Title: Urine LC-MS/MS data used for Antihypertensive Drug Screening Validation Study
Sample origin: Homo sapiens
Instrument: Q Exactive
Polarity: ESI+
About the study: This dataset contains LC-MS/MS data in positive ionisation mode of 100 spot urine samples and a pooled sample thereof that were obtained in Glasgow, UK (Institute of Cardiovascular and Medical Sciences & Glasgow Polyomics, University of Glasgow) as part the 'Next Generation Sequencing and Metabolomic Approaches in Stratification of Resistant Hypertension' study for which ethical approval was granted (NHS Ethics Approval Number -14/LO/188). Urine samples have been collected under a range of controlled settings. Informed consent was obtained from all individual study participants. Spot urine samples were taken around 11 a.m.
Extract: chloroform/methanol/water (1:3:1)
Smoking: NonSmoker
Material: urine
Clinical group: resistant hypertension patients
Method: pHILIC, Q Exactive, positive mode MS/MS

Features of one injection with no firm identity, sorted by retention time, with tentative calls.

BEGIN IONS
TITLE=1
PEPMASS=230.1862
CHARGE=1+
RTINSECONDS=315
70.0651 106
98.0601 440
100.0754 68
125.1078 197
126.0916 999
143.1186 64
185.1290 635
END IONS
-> Small ions: 126.0916 C7H12NO+, 125.1078 C7H13N2+, 100.0754 C5H10NO+, 98.0601 C5H8NO+, 70.0651 C4H8N+. Formula: undetermined. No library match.

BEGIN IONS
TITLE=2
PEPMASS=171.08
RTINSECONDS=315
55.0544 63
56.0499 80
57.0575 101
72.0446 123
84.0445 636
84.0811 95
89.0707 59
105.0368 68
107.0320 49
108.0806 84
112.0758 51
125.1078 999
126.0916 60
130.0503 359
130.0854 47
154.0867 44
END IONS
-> Small ions: 108.0806 C7H10N+, 55.0544 C4H7+. Formula: undetermined. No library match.

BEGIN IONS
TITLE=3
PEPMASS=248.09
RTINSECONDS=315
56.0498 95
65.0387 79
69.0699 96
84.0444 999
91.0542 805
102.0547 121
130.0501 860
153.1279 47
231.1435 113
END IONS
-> Small ions: 130.0501 C5H8NO3+, 102.0547 C4H8NO2+, 91.0542 C7H7+, 84.0444 C4H6NO+, 69.0699 C5H9+, 65.0387 C5H5+, 56.0498 C3H6N+. Commonly read as 91.0542 (benzyl or tropylium), 84.0444 (glutamate or glutamine fragment), though other structures fit. Formula: undetermined. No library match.

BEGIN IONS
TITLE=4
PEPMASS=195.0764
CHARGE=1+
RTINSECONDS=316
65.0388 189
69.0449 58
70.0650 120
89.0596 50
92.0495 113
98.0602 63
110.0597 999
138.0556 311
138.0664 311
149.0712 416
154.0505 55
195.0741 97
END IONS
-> Small ions: 138.0664 C6H8N3O+, 110.0597 C6H8NO+, 98.0602 C5H8NO+, 92.0495 C6H6N+, 70.0650 C4H8N+, 69.0449 C3H5N2+, 65.0388 C5H5+. Formula: undetermined. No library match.

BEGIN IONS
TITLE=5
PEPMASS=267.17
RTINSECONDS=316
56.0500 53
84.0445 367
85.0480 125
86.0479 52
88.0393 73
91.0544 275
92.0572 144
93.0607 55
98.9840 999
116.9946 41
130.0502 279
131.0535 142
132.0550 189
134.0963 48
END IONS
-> Small ions: 130.0502 C5H8NO3+, 91.0544 C7H7+, 88.0393 C3H6NO2+, 84.0445 C4H6NO+, 56.0500 C3H6N+. Commonly read as 91.0544 (benzyl or tropylium), 84.0445 (glutamate or glutamine fragment), though other structures fit. Formula: undetermined. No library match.

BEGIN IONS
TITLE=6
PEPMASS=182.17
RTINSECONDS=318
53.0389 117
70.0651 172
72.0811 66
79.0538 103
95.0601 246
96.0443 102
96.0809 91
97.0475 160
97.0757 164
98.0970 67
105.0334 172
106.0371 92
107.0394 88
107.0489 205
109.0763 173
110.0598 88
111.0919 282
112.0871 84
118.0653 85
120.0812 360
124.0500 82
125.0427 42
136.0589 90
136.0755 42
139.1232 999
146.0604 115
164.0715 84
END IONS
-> Formula: undetermined. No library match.

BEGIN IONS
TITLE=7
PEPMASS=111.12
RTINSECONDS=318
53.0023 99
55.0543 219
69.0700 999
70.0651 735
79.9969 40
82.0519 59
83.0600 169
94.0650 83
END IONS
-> Formula: undetermined. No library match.

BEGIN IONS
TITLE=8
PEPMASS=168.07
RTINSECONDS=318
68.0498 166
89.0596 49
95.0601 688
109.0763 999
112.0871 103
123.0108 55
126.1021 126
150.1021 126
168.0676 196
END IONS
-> Small ions: 109.0763 C6H9N2+, 95.0601 C5H7N2+. Formula: undetermined. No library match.

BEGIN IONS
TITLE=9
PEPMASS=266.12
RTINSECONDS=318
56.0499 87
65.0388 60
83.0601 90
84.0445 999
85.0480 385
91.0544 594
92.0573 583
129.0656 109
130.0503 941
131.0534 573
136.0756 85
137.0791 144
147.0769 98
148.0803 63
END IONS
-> Small ions: 136.0756 C8H10NO+, 91.0544 C7H7+, 84.0445 C4H6NO+, 65.0388 C5H5+, 56.0499 C3H6N+. Commonly read as 91.0544 (benzyl or tropylium), 84.0445 (glutamate or glutamine fragment), though other structures fit. Formula: undetermined. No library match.

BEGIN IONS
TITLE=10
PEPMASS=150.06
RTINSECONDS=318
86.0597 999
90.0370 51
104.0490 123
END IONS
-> Small ions: 86.0597 C4H8NO+. Formula: undetermined. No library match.

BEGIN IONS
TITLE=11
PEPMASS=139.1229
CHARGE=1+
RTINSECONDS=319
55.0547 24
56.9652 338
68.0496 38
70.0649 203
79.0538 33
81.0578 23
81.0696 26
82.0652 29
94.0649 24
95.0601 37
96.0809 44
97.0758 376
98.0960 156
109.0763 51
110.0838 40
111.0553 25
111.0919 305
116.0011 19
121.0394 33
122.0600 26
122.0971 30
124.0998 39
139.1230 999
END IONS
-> Possibly a dimer of the ion at 70.0649. Small ions: 111.0919 C6H11N2+, 109.0763 C6H9N2+, 98.0960 C6H12N+, 97.0758 C5H9N2+, 96.0809 C6H10N+, 95.0601 C5H7N2+, 94.0649 C6H8N+, 82.0652 C5H8N+, 81.0696 C6H9+, 79.0538 C6H7+, 70.0649 C4H8N+, 68.0496 C4H6N+, 55.0547 C4H7+. Commonly read as 70.0649 (proline immonium), though other structures fit. Formula: undetermined. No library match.

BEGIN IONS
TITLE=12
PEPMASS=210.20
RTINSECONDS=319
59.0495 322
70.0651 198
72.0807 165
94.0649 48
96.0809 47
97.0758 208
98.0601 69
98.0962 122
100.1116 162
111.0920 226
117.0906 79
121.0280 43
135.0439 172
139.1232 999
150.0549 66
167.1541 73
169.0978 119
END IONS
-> Formula: undetermined. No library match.

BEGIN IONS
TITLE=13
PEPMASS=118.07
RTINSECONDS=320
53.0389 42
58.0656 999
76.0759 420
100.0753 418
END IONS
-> Small ions: 58.0656 C3H8N+. Formula: undetermined. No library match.

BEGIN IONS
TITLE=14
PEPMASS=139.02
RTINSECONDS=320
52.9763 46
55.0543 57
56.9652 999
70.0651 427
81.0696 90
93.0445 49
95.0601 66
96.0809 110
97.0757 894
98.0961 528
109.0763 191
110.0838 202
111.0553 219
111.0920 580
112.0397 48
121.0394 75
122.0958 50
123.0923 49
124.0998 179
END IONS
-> Formula: undetermined. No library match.

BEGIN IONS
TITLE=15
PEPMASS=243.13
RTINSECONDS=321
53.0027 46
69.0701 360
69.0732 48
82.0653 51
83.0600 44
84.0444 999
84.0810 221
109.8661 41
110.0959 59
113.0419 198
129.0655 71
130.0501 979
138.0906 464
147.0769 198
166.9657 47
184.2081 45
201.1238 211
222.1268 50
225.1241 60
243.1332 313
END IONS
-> Small ions: 147.0769 C5H11N2O3+, 84.0810 C5H10N+, 69.0701 C5H9+. Commonly read as 84.0810 (lysine or pipecolate immonium), though other structures fit. Formula: undetermined. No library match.

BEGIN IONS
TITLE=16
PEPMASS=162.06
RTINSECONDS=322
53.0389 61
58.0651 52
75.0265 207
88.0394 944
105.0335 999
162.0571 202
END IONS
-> Small ions: 88.0394 C3H6NO2+, 58.0651 C3H8N+, 53.0389 C4H5+. Formula: undetermined. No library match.

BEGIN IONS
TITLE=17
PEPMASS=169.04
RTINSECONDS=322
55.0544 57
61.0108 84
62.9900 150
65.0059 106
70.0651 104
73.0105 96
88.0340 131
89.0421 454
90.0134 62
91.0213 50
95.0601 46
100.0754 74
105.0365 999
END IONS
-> Small ions: 55.0544 C4H7+. Formula: undetermined. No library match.

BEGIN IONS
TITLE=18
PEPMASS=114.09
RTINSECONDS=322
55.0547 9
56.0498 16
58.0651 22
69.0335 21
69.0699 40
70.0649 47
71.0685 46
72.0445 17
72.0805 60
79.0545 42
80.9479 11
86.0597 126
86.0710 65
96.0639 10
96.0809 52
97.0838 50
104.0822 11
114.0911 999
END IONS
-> Small ions: 96.0809 C6H10N+, 86.0710 C3H8N3+, 86.0597 C4H8NO+, 72.0805 C4H10N+, 72.0445 C3H6NO+, 70.0649 C4H8N+, 69.0699 C5H9+, 69.0335 C4H5O+, 58.0651 C3H8N+, 56.0498 C3H6N+, 55.0547 C4H7+. Commonly read as 70.0649 (proline immonium), though other structures fit. Formula: undetermined. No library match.

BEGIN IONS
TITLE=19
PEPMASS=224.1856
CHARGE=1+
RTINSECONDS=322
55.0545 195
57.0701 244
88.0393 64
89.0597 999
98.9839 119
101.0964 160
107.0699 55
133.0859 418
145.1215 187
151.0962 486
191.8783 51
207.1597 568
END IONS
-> Small ions: 107.0699 C4H11O3+. Formula: undetermined. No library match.
